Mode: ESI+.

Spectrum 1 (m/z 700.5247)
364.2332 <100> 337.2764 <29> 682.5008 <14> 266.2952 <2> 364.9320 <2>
Best ion formula, uncertain: C39H75NO7P+. RT 20.3 min.

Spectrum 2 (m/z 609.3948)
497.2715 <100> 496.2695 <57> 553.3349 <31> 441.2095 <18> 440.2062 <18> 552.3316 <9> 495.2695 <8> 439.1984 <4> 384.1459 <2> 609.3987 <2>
Best ion formula, uncertain: C38H56O4P+. The selected precursor is its M+2 isotope peak. RT 21.0 min.

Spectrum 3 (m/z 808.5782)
625.5154 <100> 146.9816 <70>[C2H5NaO4P+] 749.5081 <66>[C41H75NaO8P+] 808.5823 <47>[C44H84NNaO8P+ (precursor)] 603.5341 <28> 731.8875 <5> 326.0782 <5> 284.7571 <5> 342.7713 <5> 602.0037 <5> 647.4795 <5>[C37H69NaO5P+] 151.0236 <5> 392.9900 <5> 103.0986 <5> 395.3126 <5>[C22H44NaO4+]
Best ion formula, uncertain: C44H84NNaO8P+. (p = 0.64). RT 20.7 min.

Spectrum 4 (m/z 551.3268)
495.2663 <100>[C30H40O4P+] 439.2036 <84>[C26H32O4P+] 496.2696 <43> 440.2070 <29> 383.1412 <29>[C22H24O4P+] 384.1447 <8> 327.0783 <5>[C18H16O4P+] 551.3290 <3>[C34H48O4P+ (precursor)]
Likely formula C34H47O4P ([M+H]+, ion C34H48O4P+). (p = 0.72). RT 20.9 min.
Possible structures for C34H47O4P [M+H]+ (probability): bis(2,4-ditert-butylphenyl) phenyl phosphate, CC(C)(C)c1ccc(OP(=O)(Oc2ccccc2)Oc2ccc(C(C)(C)C)cc2C(C)(C)C)c(C(C)(C)C)c1, p=0.28 | CC(C)(C)c1ccc(OP(=O)(Oc2ccc(C(C)(C)C)cc2)Oc2ccc(C(C)(C)C)cc2C(C)(C)C)cc1 (in silico), p=0.03 | other, p=0.69

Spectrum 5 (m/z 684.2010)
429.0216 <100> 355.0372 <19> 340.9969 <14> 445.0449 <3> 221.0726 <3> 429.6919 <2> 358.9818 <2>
Likely siloxane background ion. A better scan would help confirm this. (p = 0.93). RT 21.5 min.

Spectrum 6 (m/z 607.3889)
495.2654 <100>[C30H40O4P+] 439.2028 <31>[C26H32O4P+] 551.3284 <19>[C34H48O4P+] 383.1401 <4>[C22H24O4P+]
Likely formula C38H55O4P ([M+H]+, ion C38H56O4P+). (p = 0.88). RT 21.1 min.
Possible structures for C38H55O4P [M+H]+ (probability): CC(C)(C)c1ccc(OP(=O)(Oc2ccc(C(C)(C)C)cc2C(C)(C)C)Oc2ccc(C(C)(C)C)cc2C(C)(C)C)cc1 (in silico), p=0.16 | (2-tert-butylphenyl) bis(2,4-ditert-butylphenyl) phosphate, CC(C)(C)c1ccc(OP(=O)(Oc2ccccc2C(C)(C)C)Oc2ccc(C(C)(C)C)cc2C(C)(C)C)c(C(C)(C)C)c1, p=0.04 | other, p=0.80

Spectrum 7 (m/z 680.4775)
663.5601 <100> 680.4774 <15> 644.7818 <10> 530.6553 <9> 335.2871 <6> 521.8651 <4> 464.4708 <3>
Best ion formula, uncertain: C42H67NO4P+. Another ion of the same compound would help confirm this. Some main peaks are unassigned, so the spectrum may be mixed. RT 20.9 min.

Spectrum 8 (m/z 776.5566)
392.2569 <100> 385.2603 <35>[C24H35NO3+•] 758.5344 <17> 294.3305 <3> 392.9690 <2>
Probably PE 40:5, C45H80NO8P, as [M+H-H2O]+. A better scan would help confirm this. (p = 0.75). RT 21.3 min.

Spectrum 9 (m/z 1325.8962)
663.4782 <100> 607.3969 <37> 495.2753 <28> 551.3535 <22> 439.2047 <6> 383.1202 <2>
Best ion formula, uncertain: C84H127O8P2+. Another ion of the same compound would help confirm this. Some main peaks are unassigned, so the spectrum may be mixed. RT 20.9 min.

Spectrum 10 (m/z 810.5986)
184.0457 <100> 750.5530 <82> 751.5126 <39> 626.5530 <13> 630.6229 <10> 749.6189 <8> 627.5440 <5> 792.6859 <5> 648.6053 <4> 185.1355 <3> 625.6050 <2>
Best ion formula, uncertain: C46H85NO8P+. RT 20.8 min.

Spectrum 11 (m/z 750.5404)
390.2536 <100> 361.2952 <26> 364.2422 <23> 732.5340 <17>[C43H75NO6P+] 387.3476 <11>[C23H47O4+] 609.4868 <6> 390.9429 <2>
Best ion formula, uncertain: C43H77NO7P+. (p = 0.80). RT 20.1 min.

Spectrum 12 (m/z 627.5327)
341.3048 <100>[C21H41O3+] 95.0852 <38>[C7H11+] 119.0854 <30>[C9H11+] 627.5339 <30>[C41H71O4+ (precursor)] 91.0539 <24>[C7H7+] 203.1794 <24>[C15H23+] 133.1011 <23>[C10H13+] 109.1010 <23>[C8H13+] 105.0696 <23>[C8H9+] 93.0695 <15>[C7H9+] 97.1009 <12>[C7H13+] 123.1167 <12>[C9H15+] 395.3151 <11>[C24H43O4+] 131.0854 <11>[C10H11+] 117.0697 <10>[C9H9+] 147.1167 <10>[C11H15+] 121.1010 <10>[C9H13+] 107.0853 <9>[C8H11+]
Best ion formula, uncertain: C41H71O4+. RT 20.9 min.

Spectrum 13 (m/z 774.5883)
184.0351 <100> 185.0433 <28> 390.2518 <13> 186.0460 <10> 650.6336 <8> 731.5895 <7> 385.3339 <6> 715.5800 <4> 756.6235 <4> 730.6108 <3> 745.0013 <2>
Best ion formula, uncertain: C46H80NO8+. A better scan would help confirm this. RT 19.8 min.

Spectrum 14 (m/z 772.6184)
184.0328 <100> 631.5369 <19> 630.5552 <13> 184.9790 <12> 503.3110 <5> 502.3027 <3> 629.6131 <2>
Best ion formula, uncertain: C44H87NO7P+. A better scan would help confirm this. RT 21.5 min.

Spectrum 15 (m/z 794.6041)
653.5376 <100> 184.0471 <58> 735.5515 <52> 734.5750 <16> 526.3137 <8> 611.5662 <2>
Best ion formula, uncertain: C46H85NO7P+. A better scan would help confirm this. RT 21.4 min.

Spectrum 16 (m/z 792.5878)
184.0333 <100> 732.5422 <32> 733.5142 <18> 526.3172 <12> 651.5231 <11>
Best ion formula, uncertain: C46H83NO7P+. Some main peaks are unassigned, so the spectrum may be mixed. RT 19.7 min.

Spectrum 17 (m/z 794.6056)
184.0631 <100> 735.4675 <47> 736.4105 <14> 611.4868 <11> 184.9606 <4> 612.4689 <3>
Ion formula C46H85NO7P+; adduct and structure open. A better scan would help confirm this. RT 19.8 min.

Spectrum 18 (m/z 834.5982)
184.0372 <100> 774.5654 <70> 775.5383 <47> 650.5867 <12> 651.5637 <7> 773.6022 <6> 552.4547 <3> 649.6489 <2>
Best ion formula, uncertain: C48H85NO8P+. A better scan would help confirm this. Some main peaks are unassigned, so the spectrum may be mixed. RT 19.6 min.

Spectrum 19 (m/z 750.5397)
364.2618 <100> 392.2820 <72> 625.5387 <62> 387.3002 <40>[C22H44O3P+] 626.5005 <33> 732.5469 <28> 359.2701 <20>[C20H40O3P+] 390.2870 <8> 266.3021 <4> 609.4921 <4> 184.0989 <3> 364.9188 <2>
Best ion formula, uncertain: C43H77NO7P+. (p = 0.73). RT 20.7 min.

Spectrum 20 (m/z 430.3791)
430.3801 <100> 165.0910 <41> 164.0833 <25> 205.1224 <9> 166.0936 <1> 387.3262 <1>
Candidate ion formulas, none certain: C25H53NO2P+, score 0.14. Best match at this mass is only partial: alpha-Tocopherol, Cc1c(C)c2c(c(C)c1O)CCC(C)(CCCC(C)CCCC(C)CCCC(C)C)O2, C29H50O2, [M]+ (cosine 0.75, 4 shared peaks). RT 19.6 min.

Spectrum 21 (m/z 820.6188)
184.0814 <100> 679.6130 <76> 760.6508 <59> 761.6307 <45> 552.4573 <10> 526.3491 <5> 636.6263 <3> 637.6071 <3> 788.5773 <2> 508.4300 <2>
Best ion formula, uncertain: C48H87NO7P+. RT 21.4 min.

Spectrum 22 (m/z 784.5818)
184.0154 <100>[C7H7NO3P+] 724.5273 <34>[C41H75NO7P+] 725.4983 <17> 600.5295 <5> 723.5956 <4> 601.5093 <3>
Probably PC 36:3, C44H82NO8P, as [M+H]+. (p = 0.71). RT 20.0 min.

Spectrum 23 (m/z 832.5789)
649.5162 <100> 146.9816 <48>[C2H5NaO4P+] 627.5339 <16> 773.5080 <12>[C43H75NaO8P+] 650.5210 <10> 341.3048 <9>[C21H41O3+] 489.2371 <5>[C25H39NaO6P+] 832.5819 <3>[C46H84NNaO8P+ (precursor)] 469.2685 <2>
A weak lead: PC 38:4, C46H84NO8P, [M+Na]+. (p = 0.50). RT 20.6 min.

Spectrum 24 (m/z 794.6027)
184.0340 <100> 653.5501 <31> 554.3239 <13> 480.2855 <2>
Best ion formula, uncertain: C46H85NO7P+. Some main peaks are unassigned, so the spectrum may be mixed. RT 20.8 min.

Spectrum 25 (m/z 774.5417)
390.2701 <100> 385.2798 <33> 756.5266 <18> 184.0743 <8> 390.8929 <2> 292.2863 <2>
Best ion formula, uncertain: C45H77NO7P+. A better scan would help confirm this. RT 19.6 min.

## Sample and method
Organism or sample type: Homo sapiens
Sample metadata: extract: modified Folch chloroform/methanol; material: plasma; method: LC-MS positive mode, Orbitrap Velos, CSH column
Title: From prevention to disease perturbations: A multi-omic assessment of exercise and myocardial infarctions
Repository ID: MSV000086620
